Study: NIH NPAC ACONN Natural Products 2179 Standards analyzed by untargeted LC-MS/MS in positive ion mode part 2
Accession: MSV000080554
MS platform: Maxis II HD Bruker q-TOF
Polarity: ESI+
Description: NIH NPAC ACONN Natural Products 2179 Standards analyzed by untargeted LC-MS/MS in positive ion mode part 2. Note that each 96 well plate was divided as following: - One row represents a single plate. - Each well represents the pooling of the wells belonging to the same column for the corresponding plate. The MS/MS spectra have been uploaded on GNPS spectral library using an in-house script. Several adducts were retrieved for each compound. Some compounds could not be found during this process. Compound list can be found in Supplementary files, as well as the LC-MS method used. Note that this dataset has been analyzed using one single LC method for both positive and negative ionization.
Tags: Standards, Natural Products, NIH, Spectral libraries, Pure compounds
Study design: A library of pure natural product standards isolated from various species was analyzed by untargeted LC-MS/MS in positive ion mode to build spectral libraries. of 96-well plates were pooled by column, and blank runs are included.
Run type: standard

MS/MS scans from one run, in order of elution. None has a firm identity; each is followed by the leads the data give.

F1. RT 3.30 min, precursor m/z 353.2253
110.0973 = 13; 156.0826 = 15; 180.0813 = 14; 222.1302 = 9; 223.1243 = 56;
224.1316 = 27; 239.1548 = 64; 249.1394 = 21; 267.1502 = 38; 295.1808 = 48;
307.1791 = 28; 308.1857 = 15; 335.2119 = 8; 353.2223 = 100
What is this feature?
Tentative composition C22H29N2O2+.
Assigned peaks: 110.0973 C7H12N+; 156.0826 C11H10N+ (C11H19NO2 lost); 180.0813 C13H10N+ (C9H19NO2 lost); 222.1302 C16H16N+ (C6H13NO2 lost); 223.1243 C15H15N2+ (C7H14O2 lost); 239.1548 C16H19N2+ (C6H10O2 lost); 249.1394 C17H17N2+ (C5H12O2 lost); 267.1502 C17H19N2O+ (C5H10O lost); 295.1808 C19H23N2O+ (C3H6O lost); 307.1791 C20H23N2O+ (C2H6O lost); 335.2119 C22H27N2O+ (H2O lost); 353.2223 C22H29N2O2+ (precursor)

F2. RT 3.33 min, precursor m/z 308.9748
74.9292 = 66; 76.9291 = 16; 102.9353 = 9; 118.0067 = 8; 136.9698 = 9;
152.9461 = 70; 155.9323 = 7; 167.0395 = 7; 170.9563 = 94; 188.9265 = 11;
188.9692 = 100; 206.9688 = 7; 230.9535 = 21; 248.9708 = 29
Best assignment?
Likely inorganic or metal-containing ion.

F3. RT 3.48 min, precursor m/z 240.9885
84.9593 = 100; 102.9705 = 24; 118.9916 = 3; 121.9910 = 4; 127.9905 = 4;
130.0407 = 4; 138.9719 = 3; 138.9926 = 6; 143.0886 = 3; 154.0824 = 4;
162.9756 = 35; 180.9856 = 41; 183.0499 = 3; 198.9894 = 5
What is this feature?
Likely inorganic or metal-containing ion.

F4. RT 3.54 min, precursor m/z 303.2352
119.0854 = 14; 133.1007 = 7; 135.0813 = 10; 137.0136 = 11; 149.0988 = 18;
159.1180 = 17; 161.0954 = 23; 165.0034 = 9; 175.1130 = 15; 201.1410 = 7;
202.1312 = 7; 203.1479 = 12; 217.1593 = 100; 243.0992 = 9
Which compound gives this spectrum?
Ion formula C20H31O2+; adduct and structure open. A better scan would help confirm this.
Assigned peaks: 119.0854 C9H11+ (C11H20O2 lost); 133.1007 C10H13+ (C10H18O2 lost); 135.0813 C9H11O+ (C11H20O lost); 159.1180 C12H15+ (C8H16O2 lost); 161.0954 C11H13O+ (C9H18O lost); 175.1130 C12H15O+ (C8H16O lost); 217.1593 C15H21O+ (C5H10O lost)

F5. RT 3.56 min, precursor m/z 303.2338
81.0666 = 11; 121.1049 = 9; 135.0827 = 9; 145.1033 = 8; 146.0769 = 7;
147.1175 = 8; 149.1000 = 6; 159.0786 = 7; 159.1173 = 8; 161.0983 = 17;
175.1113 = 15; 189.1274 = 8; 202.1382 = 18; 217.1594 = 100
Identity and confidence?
Tentative composition C20H31O2+.
Assigned peaks: 145.1033 C11H13+ (C9H18O2 lost); 147.1175 C11H15+ (C9H16O2 lost); 159.1173 C12H15+ (C8H16O2 lost); 161.0983 C11H13O+ (C9H18O lost); 175.1113 C12H15O+ (C8H16O lost); 189.1274 C13H17O+ (C7H14O lost); 217.1594 C15H21O+ (C5H10O lost)

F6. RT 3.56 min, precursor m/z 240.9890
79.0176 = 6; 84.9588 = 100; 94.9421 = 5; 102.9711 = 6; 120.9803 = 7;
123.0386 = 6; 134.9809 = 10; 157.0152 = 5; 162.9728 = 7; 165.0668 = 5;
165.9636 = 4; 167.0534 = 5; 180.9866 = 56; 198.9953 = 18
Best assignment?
Likely inorganic or metal-containing ion. A better scan would help confirm this.

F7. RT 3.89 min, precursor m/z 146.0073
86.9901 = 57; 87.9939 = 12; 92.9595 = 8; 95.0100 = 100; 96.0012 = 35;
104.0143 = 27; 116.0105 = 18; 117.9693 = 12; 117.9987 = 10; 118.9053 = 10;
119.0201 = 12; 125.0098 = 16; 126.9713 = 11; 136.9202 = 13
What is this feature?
Likely inorganic or metal-containing ion. A better scan would help confirm this.

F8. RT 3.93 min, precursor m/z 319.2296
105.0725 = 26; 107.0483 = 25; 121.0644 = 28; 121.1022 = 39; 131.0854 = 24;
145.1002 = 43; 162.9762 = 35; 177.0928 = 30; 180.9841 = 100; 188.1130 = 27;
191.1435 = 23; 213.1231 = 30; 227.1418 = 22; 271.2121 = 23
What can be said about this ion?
Tentative composition C20H31O3+. Much of the strong signal is not assigned to this ion.

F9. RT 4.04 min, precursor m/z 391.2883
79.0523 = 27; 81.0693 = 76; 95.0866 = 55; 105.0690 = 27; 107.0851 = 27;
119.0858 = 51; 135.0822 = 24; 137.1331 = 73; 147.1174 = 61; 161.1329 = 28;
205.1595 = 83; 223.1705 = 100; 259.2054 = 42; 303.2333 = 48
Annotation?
Tentative composition C24H39O4+.
Assigned peaks: 81.0693 C6H9+; 95.0866 C7H11+; 105.0690 C8H9+; 107.0851 C8H11+; 119.0858 C9H11+; 135.0822 C9H11O+; 137.1331 C10H17+; 147.1174 C11H15+; 161.1329 C12H17+; 205.1595 C14H21O+ (C10H18O3 lost); 223.1705 C14H23O2+ (C10H16O2 lost); 259.2054 C18H27O+ (C6H12O3 lost); 303.2333 C20H31O2+ (C4H8O2 lost)

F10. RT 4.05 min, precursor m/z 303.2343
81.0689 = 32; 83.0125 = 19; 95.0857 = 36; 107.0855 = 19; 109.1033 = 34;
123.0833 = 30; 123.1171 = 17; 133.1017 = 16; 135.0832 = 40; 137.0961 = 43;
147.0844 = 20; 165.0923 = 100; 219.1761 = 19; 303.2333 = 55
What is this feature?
Tentative composition C20H31O2+.
Assigned peaks: 81.0689 C6H9+; 83.0125 C4H3O2+; 95.0857 C7H11+; 107.0855 C8H11+ (C12H20O2 lost); 109.1033 C8H13+ (C12H18O2 lost); 123.1171 C9H15+ (C11H16O2 lost); 133.1017 C10H13+ (C10H18O2 lost); 137.0961 C9H13O+ (C11H18O lost); 165.0923 C10H13O2+ (C10H18 lost); 219.1761 C15H23O+ (C5H8O lost); 303.2333 C20H31O2+ (precursor)
Candidates for C20H30O2 [M+H]+, with the chance of each: CC(C)=C1C(=O)CC2(C)CC3C(=C(C)CCC12)CCC3(C)O (4%); Mibolerone, CC1CC2=CC(=O)CCC2C2CCC3(C)C(CCC3(C)O)C12 (4%); Norethandrolone, CCC1(O)CCC2C3CCC4=CC(=O)CCC4C3CCC21C (4%); other (88%)

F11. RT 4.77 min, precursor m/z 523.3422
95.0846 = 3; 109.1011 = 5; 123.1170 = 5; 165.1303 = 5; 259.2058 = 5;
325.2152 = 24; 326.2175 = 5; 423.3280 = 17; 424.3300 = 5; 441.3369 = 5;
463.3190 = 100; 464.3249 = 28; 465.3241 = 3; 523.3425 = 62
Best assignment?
Likely formula C31H48O5 ([M+Na]+, ion C31H48NaO5+).
Assigned peaks: 109.1011 C8H13+; 123.1170 C9H15+; 463.3190 C29H44NaO3+ (C2H4O2 lost); 523.3425 C31H48NaO5+ (precursor)

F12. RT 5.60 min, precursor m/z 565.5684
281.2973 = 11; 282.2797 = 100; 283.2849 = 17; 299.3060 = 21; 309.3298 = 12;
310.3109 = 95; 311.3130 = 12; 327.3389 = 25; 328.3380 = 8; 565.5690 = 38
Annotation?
[M+H]+ of C36H72N2O2; probably N-[2-(hexadecanoylamino)ethyl]octadecanamide, CCCCCCCCCCCCCCCCCC(=O)NCCNC(=O)CCCCCCCCCCCCCCC or a near isomer. Class: Fatty Acyls.
Assigned peaks: 281.2973 C18H37N2+; 282.2797 C18H36NO+; 299.3060 C18H39N2O+; 309.3298 C20H41N2+; 310.3109 C20H40NO+; 327.3389 C20H43N2O+; 565.5690 C36H73N2O2+ (precursor)
Candidates for C36H72N2O2 [M+H]+, with the chance of each: N-[2-(hexadecanoylamino)ethyl]octadecanamide, CCCCCCCCCCCCCCCCCC(=O)NCCNC(=O)CCCCCCCCCCCCCCC (73%); other (27%)

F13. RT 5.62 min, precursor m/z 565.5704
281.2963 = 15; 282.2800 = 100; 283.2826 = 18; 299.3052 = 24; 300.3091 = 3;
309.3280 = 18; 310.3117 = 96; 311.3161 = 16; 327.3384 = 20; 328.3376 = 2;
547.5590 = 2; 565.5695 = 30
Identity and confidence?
[M+H]+ of C36H72N2O2; probably N-[2-(hexadecanoylamino)ethyl]octadecanamide, CCCCCCCCCCCCCCCCCC(=O)NCCNC(=O)CCCCCCCCCCCCCCC or a near isomer. Class: Fatty Acyls.
Assigned peaks: 281.2963 C18H37N2+; 282.2800 C18H36NO+; 299.3052 C18H39N2O+; 309.3280 C20H41N2+; 310.3117 C20H40NO+; 327.3384 C20H43N2O+; 565.5695 C36H73N2O2+ (precursor)
Candidates for C36H72N2O2 [M+H]+, with the chance of each: N-[2-(hexadecanoylamino)ethyl]octadecanamide, CCCCCCCCCCCCCCCCCC(=O)NCCNC(=O)CCCCCCCCCCCCCCC (73%); other (27%)

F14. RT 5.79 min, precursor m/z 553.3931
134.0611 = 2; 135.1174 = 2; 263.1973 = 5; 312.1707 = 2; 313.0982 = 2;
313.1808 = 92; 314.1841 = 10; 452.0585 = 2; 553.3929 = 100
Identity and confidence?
Tentative composition C30H58NaO5S+.
Assigned peaks: 263.1973 C15H28NaO2+; 553.3929 C30H58NaO5S+ (precursor)
Candidates for C30H58O5S [M+Na]+, with the chance of each: Didodecyl 3,3'-sulphinylbispropionate, CCCCCCCCCCCCOC(=O)CC[S+]([O-])CCC(=O)OCCCCCCCCCCCC (37%); other (63%)

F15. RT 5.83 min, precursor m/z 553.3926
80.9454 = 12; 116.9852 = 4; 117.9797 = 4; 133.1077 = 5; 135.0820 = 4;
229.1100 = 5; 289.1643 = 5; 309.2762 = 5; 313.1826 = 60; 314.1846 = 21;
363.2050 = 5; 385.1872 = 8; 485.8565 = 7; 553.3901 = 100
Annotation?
[M+Na]+ of C33H54O5; a weak lead is vitamin e succinate, Cc1c(C)c2c(c(C)c1OC(=O)CCC(=O)O)CCC(C)(CCCC(C)CCCC(C)CCCC(C)C)O2 or something close to it. A better scan would help confirm this.
Assigned peaks: 135.0820 C9H11O+; 229.1100 C11H17O5+; 313.1826 C20H25O3+; 553.3901 C33H54NaO5+ (precursor)
Candidates for C33H54O5 [M+Na]+, with the chance of each: vitamin e succinate, Cc1c(C)c2c(c(C)c1OC(=O)CCC(=O)O)CCC(C)(CCCC(C)CCCC(C)CCCC(C)C)O2 (53%); other (47%)

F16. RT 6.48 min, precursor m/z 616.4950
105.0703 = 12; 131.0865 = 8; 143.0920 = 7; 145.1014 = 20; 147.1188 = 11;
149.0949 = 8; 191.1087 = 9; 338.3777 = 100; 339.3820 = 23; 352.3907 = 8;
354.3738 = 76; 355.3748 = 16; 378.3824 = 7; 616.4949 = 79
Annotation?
Tentative composition C38H66NO5+.
Assigned peaks: 105.0703 C8H9+; 131.0865 C10H11+; 145.1014 C11H13+; 147.1188 C11H15+; 149.0949 C10H13O+; 191.1087 C12H15O2+; 338.3777 C23H48N+; 352.3907 C24H50N+; 354.3738 C23H48NO+; 616.4949 C38H66NO5+ (precursor)

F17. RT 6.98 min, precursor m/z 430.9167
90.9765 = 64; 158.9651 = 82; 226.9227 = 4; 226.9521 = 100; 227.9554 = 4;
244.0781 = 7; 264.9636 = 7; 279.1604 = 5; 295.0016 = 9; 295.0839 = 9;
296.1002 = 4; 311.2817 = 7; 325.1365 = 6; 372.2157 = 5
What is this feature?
Likely inorganic or metal-containing ion.

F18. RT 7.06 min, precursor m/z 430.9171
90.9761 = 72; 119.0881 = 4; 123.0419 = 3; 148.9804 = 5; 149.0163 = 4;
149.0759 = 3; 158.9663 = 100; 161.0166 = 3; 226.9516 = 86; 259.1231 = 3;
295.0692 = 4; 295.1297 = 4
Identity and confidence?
Likely inorganic or metal-containing ion.

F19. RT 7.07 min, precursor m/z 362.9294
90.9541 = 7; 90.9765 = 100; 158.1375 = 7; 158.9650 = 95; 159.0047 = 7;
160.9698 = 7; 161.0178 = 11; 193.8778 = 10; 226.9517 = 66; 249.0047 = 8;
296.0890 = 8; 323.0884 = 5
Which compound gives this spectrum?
Likely salt cluster ion: C2H9O10SNa6+.

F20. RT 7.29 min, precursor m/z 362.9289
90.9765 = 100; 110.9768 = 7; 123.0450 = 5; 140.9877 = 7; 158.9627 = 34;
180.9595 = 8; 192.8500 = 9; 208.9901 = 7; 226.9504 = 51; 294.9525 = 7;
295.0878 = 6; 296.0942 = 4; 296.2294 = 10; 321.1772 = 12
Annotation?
Likely inorganic or metal-containing ion.

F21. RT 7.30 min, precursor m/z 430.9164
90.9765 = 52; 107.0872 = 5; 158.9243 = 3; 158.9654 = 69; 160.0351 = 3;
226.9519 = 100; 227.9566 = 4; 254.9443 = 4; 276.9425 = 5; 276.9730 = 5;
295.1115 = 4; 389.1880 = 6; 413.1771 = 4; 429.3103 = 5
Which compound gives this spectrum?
Likely inorganic or metal-containing ion.

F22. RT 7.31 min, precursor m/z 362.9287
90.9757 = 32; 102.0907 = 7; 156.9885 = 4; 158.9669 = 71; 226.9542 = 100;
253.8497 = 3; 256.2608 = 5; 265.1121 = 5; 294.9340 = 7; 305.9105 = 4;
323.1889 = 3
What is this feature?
Likely salt cluster ion: C2H9O10SNa6+.

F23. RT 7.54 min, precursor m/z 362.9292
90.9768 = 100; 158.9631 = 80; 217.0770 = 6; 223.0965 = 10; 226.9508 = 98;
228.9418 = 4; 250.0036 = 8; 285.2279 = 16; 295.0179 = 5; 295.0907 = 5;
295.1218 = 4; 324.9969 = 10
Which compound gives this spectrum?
Likely salt cluster ion: C2H9O10SNa6+.

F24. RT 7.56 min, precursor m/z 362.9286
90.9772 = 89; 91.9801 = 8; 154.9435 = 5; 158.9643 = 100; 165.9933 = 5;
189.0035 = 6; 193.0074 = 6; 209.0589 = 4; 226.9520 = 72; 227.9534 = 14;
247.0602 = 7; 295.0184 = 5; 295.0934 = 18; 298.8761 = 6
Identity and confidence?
Likely salt cluster ion: C2H9O10SNa6+.

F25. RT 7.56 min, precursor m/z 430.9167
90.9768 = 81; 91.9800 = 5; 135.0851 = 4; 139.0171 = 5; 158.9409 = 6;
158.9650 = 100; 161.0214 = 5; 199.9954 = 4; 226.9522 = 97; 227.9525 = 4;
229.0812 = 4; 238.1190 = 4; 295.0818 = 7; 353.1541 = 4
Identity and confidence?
Likely inorganic or metal-containing ion.

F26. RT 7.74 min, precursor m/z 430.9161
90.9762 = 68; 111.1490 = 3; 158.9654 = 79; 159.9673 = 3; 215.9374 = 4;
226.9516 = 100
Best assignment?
Likely inorganic or metal-containing ion.

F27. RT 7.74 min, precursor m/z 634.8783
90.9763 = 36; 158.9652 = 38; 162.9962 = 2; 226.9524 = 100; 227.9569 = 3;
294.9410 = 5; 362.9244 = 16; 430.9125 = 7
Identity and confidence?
Likely inorganic or metal-containing ion.

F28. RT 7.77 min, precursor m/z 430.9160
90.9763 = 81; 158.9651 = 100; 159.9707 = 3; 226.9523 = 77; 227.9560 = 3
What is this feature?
Likely inorganic or metal-containing ion.

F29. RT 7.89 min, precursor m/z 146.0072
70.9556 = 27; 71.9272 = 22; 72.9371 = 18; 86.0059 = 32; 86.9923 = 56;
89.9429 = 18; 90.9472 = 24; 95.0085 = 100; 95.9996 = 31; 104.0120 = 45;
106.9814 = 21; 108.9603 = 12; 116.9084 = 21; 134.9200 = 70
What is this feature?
Likely inorganic or metal-containing ion. A better scan would help confirm this.
